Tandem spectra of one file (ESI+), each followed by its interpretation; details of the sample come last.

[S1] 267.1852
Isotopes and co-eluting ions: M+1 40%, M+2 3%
(166.066 1000)(C12H8N+) (167.069 318) (167.078 432) (182.084 339) (182.095 188)(C13H12N+ (C5H11N lost)) (183.092 972)(C12H11N2+ (C6H12 lost)) (184.098 462) (210.125 166) (211.117 235) (211.126 294)
ID: Likely formula C18H22N2 ([M+H]+, ion C18H23N2+). Retention 0.8 min. CE 20.

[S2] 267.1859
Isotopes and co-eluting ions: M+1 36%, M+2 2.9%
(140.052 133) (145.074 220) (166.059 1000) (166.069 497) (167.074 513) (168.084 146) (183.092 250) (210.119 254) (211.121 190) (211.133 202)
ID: Best ion formula, uncertain: C18H23N2+. This scan alone may not settle the call. Much of the strong signal is not assigned to this ion. Retention 0.9 min. CE 20.

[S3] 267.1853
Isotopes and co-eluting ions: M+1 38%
(140.053 194) (166.065 1000)(C12H8N+) (167.074 302) (170.089 121) (182.087 313) (183.083 215) (183.093 656)(C12H11N2+ (C6H12 lost)) (184.090 153) (184.104 190) (211.127 514)
ID: Likely formula C18H22N2 ([M+H]+, ion C18H23N2+). This scan alone may not settle the call. Retention 0.8 min. CE 20.

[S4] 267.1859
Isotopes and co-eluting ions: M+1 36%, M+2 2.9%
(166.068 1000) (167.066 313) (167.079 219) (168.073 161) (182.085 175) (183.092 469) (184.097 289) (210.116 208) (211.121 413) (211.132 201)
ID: Ion formula C18H23N2+; adduct and structure open. This scan alone may not settle the call. Much of the strong signal is not assigned to this ion. Retention 0.9 min. CE 20.

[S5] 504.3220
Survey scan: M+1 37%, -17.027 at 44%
(263.044 317) (263.056 93) (319.095 161) (319.110 448)(C17H20O4P+) (375.169 1000)(C21H28O4P+) (376.168 317)(C20H27NO4P+) (431.219 144) (431.235 215)(C25H36O4P+ (C4H11N lost)) (432.246 95) (487.291 113)
ID: Best ion formula, uncertain: C29H47NO4P+. Retention 1.8 min. CE 20.

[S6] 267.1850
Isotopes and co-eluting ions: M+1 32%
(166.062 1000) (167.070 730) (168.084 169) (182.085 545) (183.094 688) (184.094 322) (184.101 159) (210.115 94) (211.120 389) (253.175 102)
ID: Ion formula C18H23N2+; adduct and structure open. This scan alone may not settle the call. Much of the strong signal is not assigned to this ion. Retention 0.9 min. CE 20.

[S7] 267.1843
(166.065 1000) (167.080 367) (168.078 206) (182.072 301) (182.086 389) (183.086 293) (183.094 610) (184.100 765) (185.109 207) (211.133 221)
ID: Likely formula C18H22N2 ([M+H]+, ion C18H23N2+). Much of the strong signal is not assigned to this ion. Retention 0.8 min. CE 20.

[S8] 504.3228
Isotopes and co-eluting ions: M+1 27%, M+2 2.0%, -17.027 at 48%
(263.042 545) (263.060 280) (319.087 123) (319.112 683)(C17H20O4P+) (320.120 106) (375.174 1000)(C21H28O4P+) (376.175 228) (431.228 341) (432.238 136) (487.294 239)(C29H44O4P+ (NH3 lost))
ID: Best ion formula, uncertain: C29H47NO4P+. Retention 1.8 min. CE 20.
Structure candidates for C29H43O4P [M+NH4]+, most likely first: CC(C)(C)c1cc2c(c(C(C)(C)C)c1)OP(=O)(O)Oc1c(cc(C(C)(C)C)cc1C(C)(C)C)C2 (49%); something else (51%)

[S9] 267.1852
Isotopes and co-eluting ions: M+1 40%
(140.051 110) (166.065 1000)(C12H8N+) (167.067 169) (167.075 146) (182.087 364) (183.091 750)(C12H11N2+ (C6H12 lost)) (184.099 331) (185.101 159) (210.115 111) (211.121 281)(C14H15N2+ (C4H8 lost))
ID: Likely formula C18H22N2 ([M+H]+, ion C18H23N2+). Retention 0.8 min. CE 20.

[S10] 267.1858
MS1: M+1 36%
(143.078 91) (166.067 1000)(C12H8N+) (167.074 433) (169.088 206) (182.079 243) (182.093 97) (183.080 366) (183.092 344)(C12H11N2+ (C6H12 lost)) (184.101 160) (211.126 149)
ID: Likely formula C18H22N2 ([M+H]+, ion C18H23N2+). This scan alone may not settle the call. Retention 0.9 min. CE 20.

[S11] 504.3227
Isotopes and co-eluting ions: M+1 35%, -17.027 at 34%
(263.044 571)(C13H12O4P+) (264.058 42) (319.110 310)(C17H20O4P+) (375.172 1000)(C21H28O4P+) (376.185 155) (431.229 127) (431.246 152) (432.225 86) (432.241 180) (487.291 83)
ID: Best ion formula, uncertain: C29H47NO4P+. Retention 1.9 min. CE 20.
Structure candidates for C29H43O4P [M+NH4]+, most likely first: CC(C)(C)c1cc2c(c(C(C)(C)C)c1)OP(=O)(O)Oc1c(cc(C(C)(C)C)cc1C(C)(C)C)C2 (49%); something else (51%)

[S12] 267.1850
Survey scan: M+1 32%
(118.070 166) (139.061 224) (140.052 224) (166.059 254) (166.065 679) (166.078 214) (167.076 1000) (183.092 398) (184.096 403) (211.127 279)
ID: Best ion formula, uncertain: C18H23N2+. Much of the strong signal is not assigned to this ion. Retention 0.9 min. CE 20.

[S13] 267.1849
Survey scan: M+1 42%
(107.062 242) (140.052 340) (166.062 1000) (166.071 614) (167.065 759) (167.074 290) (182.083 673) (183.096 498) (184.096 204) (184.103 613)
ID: Best ion formula, uncertain: C18H23N2+. Much of the strong signal is not assigned to this ion. Retention 0.8 min. CE 20.

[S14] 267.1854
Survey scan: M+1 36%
(142.069 266) (166.061 362) (166.069 998) (167.071 1000) (169.089 314) (182.075 498) (182.090 216) (183.091 592)(C12H11N2+ (C6H12 lost)) (184.099 615) (211.125 480)(C14H15N2+ (C4H8 lost))
ID: Likely formula C18H22N2 ([M+H]+, ion C18H23N2+). This scan alone may not settle the call. Retention 0.8 min. CE 20.
Structure candidates for C18H22N2 [M+H]+, most likely first: 1-N-cyclohexyl-4-N-phenylbenzene-1,4-diamine, c1ccc(Nc2ccc(NC3CCCCC3)cc2)cc1 (27%); 4-N-(4-methylpent-3-en-2-yl)-1-N-phenylbenzene-1,4-diamine, CC(C)=CC(C)Nc1ccc(Nc2ccccc2)cc1 (16%); CC(CC1CC1)Nc1ccc(Nc2ccccc2)cc1 (in silico) (3%); something else (54%)

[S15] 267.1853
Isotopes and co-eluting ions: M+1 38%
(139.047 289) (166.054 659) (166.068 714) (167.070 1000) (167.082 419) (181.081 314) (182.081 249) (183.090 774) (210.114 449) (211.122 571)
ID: Likely formula C18H22N2 ([M+H]+, ion C18H23N2+). Much of the strong signal is not assigned to this ion. Retention 0.8 min. CE 20.

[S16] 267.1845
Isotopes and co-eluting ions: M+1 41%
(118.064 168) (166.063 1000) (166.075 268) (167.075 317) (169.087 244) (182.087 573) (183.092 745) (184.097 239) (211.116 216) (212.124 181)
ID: Likely formula C18H22N2 ([M+H]+, ion C18H23N2+). Much of the strong signal is not assigned to this ion. Retention 0.8 min. CE 20.

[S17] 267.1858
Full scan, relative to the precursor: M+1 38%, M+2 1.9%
(118.068 101) (140.048 80) (166.065 1000)(C12H8N+) (167.070 439) (169.089 70) (182.084 304) (183.095 642) (184.096 357) (211.121 260)(C14H15N2+ (C4H8 lost)) (253.169 90)(C17H21N2+ (CH2 lost))
ID: Likely formula C18H22N2 ([M+H]+, ion C18H23N2+). This scan alone may not settle the call. Retention 0.8 min. CE 20.
Structure candidates for C18H22N2 [M+H]+, most likely first: 1-N-cyclohexyl-4-N-phenylbenzene-1,4-diamine, c1ccc(Nc2ccc(NC3CCCCC3)cc2)cc1 (27%); 4-N-(4-methylpent-3-en-2-yl)-1-N-phenylbenzene-1,4-diamine, CC(C)=CC(C)Nc1ccc(Nc2ccccc2)cc1 (16%); CC(CC1CC1)Nc1ccc(Nc2ccccc2)cc1 (in silico) (3%); something else (54%)

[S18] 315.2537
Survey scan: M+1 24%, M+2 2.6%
(105.079 88) (107.088 115) (111.118 137)(C8H15+) (121.099 685)(C9H13+) (121.107 1000) (122.106 97) (139.114 863)(C9H15O+) (140.108 118) (157.121 390)(C9H17O2+) (168.107 137)
ID: Likely formula C18H34O4 ([M+H]+, ion C18H35O4+). Retention 2.3 min. CE 20.
Structure candidates for C18H34O4 [M+H]+, most likely first: Dibutyl sebacate, CCCCOC(=O)CCCCCCCCC(=O)OCCCC (29%); something else (71%)

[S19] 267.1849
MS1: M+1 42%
(118.066 256)(C8H8N+) (140.045 211) (166.065 981)(C12H8N+) (167.062 217)(C11H7N2+) (167.072 420) (168.079 255)(C12H10N+ (C6H13N lost)) (169.089 287) (183.093 1000)(C12H11N2+ (C6H12 lost)) (184.099 681) (211.129 558)
ID: Likely formula C18H22N2 ([M+H]+, ion C18H23N2+). Retention 0.8 min. CE 20.

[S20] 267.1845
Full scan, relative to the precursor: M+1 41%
(156.073 95) (166.064 1000)(C12H8N+) (167.072 399) (168.082 171)(C12H10N+ (C6H13N lost)) (169.079 98) (182.086 436) (183.092 853)(C12H11N2+ (C6H12 lost)) (184.096 399) (211.121 407)(C14H15N2+ (C4H8 lost)) (226.084 96)
ID: Likely formula C18H22N2 ([M+H]+, ion C18H23N2+). Retention 0.8 min. CE 20.

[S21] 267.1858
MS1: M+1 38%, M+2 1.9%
(118.065 174)(C8H8N+) (166.066 903)(C12H8N+) (167.061 181)(C11H7N2+) (167.073 1000) (168.080 211)(C12H10N+ (C6H13N lost)) (169.088 200) (182.083 411) (183.091 729)(C12H11N2+ (C6H12 lost)) (184.098 503) (185.113 185)
ID: Likely formula C18H22N2 ([M+H]+, ion C18H23N2+). Retention 0.8 min. CE 20.
Structure candidates for C18H22N2 [M+H]+, most likely first: 1-N-cyclohexyl-4-N-phenylbenzene-1,4-diamine, c1ccc(Nc2ccc(NC3CCCCC3)cc2)cc1 (33%); 4-N-(4-methylpent-3-en-2-yl)-1-N-phenylbenzene-1,4-diamine, CC(C)=CC(C)Nc1ccc(Nc2ccccc2)cc1 (20%); CC(CC1CC1)Nc1ccc(Nc2ccccc2)cc1 (in silico) (3%); something else (44%)

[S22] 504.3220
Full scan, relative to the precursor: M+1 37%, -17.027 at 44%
(263.047 430) (319.075 56) (319.110 567)(C17H20O4P+) (320.110 73) (375.120 62) (375.173 1000)(C21H28O4P+) (376.174 202) (431.235 371)(C25H36O4P+ (C4H11N lost)) (432.243 93) (487.306 221)
ID: [M+NH4]+ of C29H43O4P; best candidate, uncertain: CC(C)(C)c1cc2c(c(C(C)(C)C)c1)OP(=O)(O)Oc1c(cc(C(C)(C)C)cc1C(C)(C)C)C2. Retention 1.8 min. CE 20.
Structure candidates for C29H43O4P [M+NH4]+, most likely first: CC(C)(C)c1cc2c(c(C(C)(C)C)c1)OP(=O)(O)Oc1c(cc(C(C)(C)C)cc1C(C)(C)C)C2 (58%); something else (42%)

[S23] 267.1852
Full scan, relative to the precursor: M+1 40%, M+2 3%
(139.055 240)(C11H7+) (166.067 823)(C12H8N+) (167.073 563) (169.089 166) (182.085 454) (183.092 1000)(C12H11N2+ (C6H12 lost)) (184.081 287) (184.099 476) (184.110 340) (211.097 305)
ID: Likely formula C18H22N2 ([M+H]+, ion C18H23N2+). This scan alone may not settle the call. Retention 0.8 min. CE 20.
Structure candidates for C18H22N2 [M+H]+, most likely first: 1-N-cyclohexyl-4-N-phenylbenzene-1,4-diamine, c1ccc(Nc2ccc(NC3CCCCC3)cc2)cc1 (27%); 4-N-(4-methylpent-3-en-2-yl)-1-N-phenylbenzene-1,4-diamine, CC(C)=CC(C)Nc1ccc(Nc2ccccc2)cc1 (16%); CC(CC1CC1)Nc1ccc(Nc2ccccc2)cc1 (in silico) (3%); something else (54%)

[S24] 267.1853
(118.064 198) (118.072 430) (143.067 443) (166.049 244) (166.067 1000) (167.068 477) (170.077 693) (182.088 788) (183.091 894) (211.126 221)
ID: Likely formula C18H22N2 ([M+H]+, ion C18H23N2+). Much of the strong signal is not assigned to this ion. Retention 0.9 min. CE 20.

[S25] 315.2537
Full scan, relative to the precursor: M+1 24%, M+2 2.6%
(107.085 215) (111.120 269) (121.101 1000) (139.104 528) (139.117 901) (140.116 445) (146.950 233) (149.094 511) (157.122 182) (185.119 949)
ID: Ion formula C18H35O4+; adduct and structure open. Much of the strong signal is not assigned to this ion. Retention 2.3 min. CE 20.

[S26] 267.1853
(139.049 139) (139.057 224) (166.065 915)(C12H8N+) (167.073 528) (168.072 127) (182.078 357) (182.087 138) (183.093 1000)(C12H11N2+ (C6H12 lost)) (184.097 640) (211.130 208)
ID: Likely formula C18H22N2 ([M+H]+, ion C18H23N2+). This scan alone may not settle the call. Retention 0.9 min. CE 20.

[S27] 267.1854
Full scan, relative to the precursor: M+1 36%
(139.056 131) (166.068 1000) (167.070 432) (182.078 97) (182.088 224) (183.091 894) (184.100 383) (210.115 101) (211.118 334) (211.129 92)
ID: Ion formula C18H23N2+; adduct and structure open. This scan alone may not settle the call. Much of the strong signal is not assigned to this ion. Retention 0.8 min. CE 20.

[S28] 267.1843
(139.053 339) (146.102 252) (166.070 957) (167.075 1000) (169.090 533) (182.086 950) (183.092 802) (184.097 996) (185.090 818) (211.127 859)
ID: Likely formula C18H22N2 ([M+H]+, ion C18H23N2+). Much of the strong signal is not assigned to this ion. Retention 0.8 min. CE 20.

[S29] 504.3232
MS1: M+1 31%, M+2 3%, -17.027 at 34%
(263.051 459) (319.099 174) (319.111 402)(C17H20O4P+) (375.149 170) (375.172 1000)(C21H28O4P+) (376.180 233) (431.233 461)(C25H36O4P+ (C4H11N lost)) (432.222 109) (487.311 257) (488.300 94)
ID: Best ion formula, uncertain: C29H47NO4P+. Retention 1.8 min. CE 20.
Structure candidates for C29H43O4P [M+NH4]+, most likely first: CC(C)(C)c1cc2c(c(C(C)(C)C)c1)OP(=O)(O)Oc1c(cc(C(C)(C)C)cc1C(C)(C)C)C2 (45%); something else (55%)

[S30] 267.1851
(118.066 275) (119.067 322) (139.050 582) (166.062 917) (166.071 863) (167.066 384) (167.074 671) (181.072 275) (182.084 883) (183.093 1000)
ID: Best ion formula, uncertain: C18H23N2+. Much of the strong signal is not assigned to this ion. Retention 0.8 min. CE 20.

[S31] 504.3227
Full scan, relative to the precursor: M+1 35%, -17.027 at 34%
(263.041 273) (263.053 110) (319.098 162) (319.119 134) (375.144 98) (375.174 1000)(C21H28O4P+) (376.180 229) (377.177 70) (431.231 312)(C25H36O4P+ (C4H11N lost)) (432.217 67)
ID: Best ion formula, uncertain: C29H47NO4P+. Retention 1.9 min. CE 20.
Structure candidates for C29H43O4P [M+NH4]+, most likely first: CC(C)(C)c1cc2c(c(C(C)(C)C)c1)OP(=O)(O)Oc1c(cc(C(C)(C)C)cc1C(C)(C)C)C2 (45%); something else (55%)

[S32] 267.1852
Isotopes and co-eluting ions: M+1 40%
(139.055 404)(C11H7+) (140.046 208) (166.064 882)(C12H8N+) (166.071 297) (167.071 1000) (182.082 622) (183.091 556)(C12H11N2+ (C6H12 lost)) (184.096 363) (211.123 415)(C14H15N2+ (C4H8 lost)) (211.140 250)
ID: Likely formula C18H22N2 ([M+H]+, ion C18H23N2+). This scan alone may not settle the call. Retention 0.8 min. CE 20.
Structure candidates for C18H22N2 [M+H]+, most likely first: 1-N-cyclohexyl-4-N-phenylbenzene-1,4-diamine, c1ccc(Nc2ccc(NC3CCCCC3)cc2)cc1 (27%); 4-N-(4-methylpent-3-en-2-yl)-1-N-phenylbenzene-1,4-diamine, CC(C)=CC(C)Nc1ccc(Nc2ccccc2)cc1 (16%); CC(CC1CC1)Nc1ccc(Nc2ccccc2)cc1 (in silico) (3%); something else (54%)

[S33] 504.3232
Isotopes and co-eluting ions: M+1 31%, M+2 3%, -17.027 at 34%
(263.033 87) (263.051 194) (319.110 498)(C17H20O4P+) (320.112 150) (375.170 1000)(C21H28O4P+) (375.331 56) (376.170 203)(C20H27NO4P+) (431.234 337)(C25H36O4P+ (C4H11N lost)) (487.304 143) (488.311 45)
ID: Best ion formula, uncertain: C29H47NO4P+. Retention 1.8 min. CE 20.

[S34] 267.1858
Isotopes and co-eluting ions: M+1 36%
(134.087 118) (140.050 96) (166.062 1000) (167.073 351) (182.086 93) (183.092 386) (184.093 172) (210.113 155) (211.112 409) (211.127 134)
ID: Best ion formula, uncertain: C18H23N2+. This scan alone may not settle the call. Much of the strong signal is not assigned to this ion. Retention 0.9 min. CE 20.

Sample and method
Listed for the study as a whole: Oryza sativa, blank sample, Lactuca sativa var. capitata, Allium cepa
Acquired on: Waters Xevo G2 Q-Tof
Sample metadata: tissue: pericarp; organism: Benincasa hispida
Title: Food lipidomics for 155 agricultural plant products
